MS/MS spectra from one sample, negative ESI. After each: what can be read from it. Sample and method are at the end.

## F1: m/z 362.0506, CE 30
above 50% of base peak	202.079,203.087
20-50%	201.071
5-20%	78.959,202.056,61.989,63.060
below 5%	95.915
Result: Candidate ion formulas, none certain: C22H14Cl2N- (74% of fragment height). Retention time: 7.4 min.

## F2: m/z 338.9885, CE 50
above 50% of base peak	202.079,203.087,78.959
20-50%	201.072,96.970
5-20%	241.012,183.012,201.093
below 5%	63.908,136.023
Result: Best ion formula, uncertain: C6H13O12P2-. Some main peaks are unassigned, so the spectrum may be mixed. Retention time: 7.4 min.

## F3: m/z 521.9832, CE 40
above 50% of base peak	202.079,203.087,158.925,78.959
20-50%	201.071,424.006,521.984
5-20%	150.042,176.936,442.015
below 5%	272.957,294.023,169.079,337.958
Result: Composition C10H15N5O14P3-; not identified further. Retention time: 7.4 min.

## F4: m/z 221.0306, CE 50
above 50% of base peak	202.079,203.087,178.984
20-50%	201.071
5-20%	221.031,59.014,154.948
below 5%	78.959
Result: Best ion formula, uncertain: C7H9O8-. Another ion of the same compound would help confirm this. Some main peaks are unassigned, so the spectrum may be mixed. Retention time: 7.4 min.

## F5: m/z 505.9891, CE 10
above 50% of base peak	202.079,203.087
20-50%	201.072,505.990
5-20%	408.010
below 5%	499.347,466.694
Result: Reads as copper adduct ion (CuC13H18N3O12Cl-). Retention time: 7.4 min.

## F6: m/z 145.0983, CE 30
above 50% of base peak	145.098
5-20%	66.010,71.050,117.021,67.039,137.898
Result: Best ion formula, uncertain: C6H13N2O2-. Retention time: 7.4 min.

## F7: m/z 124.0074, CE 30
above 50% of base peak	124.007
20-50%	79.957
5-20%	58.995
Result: Likely formula C2H7NO3S ([M-H]-, ion C2H6NO3S-). This scan alone may not settle the call. Retention time: 7.4 min.
Chance of each structure for C2H7NO3S [M-H]-: 0.39 Taurine, NCCS(=O)(=O)O | 0.04 dimethylsulfamic acid, CN(C)S(=O)(=O)O | 0.57 other

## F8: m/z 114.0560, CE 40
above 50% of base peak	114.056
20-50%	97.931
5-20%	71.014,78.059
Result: Best ion formula, uncertain: C5H8NO2-. Retention time: 7.4 min.

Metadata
Mass spectrometer: Thermo Orbitrap Exploris 120
Preparation in this study: Colon (25 mg) homogenised in cold 80% methanol, dried, reconstituted; HILIC ( Premier ZHILIC) on Orbitrap Exploris 120, negative ESI, m/z 70-1050, pooled QC runs.
Run type: pooled QC
Sample: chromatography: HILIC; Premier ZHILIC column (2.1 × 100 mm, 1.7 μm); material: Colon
Data set: In Vivo Metabolic Flux Analysis of Glycolysis and the Pentose Phosphate Pathway Using U-¹³C-Glucose Stable Isotope Tracing
Accession: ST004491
